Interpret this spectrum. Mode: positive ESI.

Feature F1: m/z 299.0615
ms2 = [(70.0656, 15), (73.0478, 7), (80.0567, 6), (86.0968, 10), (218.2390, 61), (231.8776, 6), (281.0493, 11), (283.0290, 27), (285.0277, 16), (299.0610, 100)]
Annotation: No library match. No confident formula. By mass alone: 86.0968 C5H12N+, 70.0656 C4H8N+. RT 139 s.

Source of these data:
The study covers: Botrytis cinerea, Bacillus subtilis
MS platform: Q Exactive HF
Sample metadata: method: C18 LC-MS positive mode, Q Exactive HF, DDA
Title: Botrytis-Bacillus - Interaction
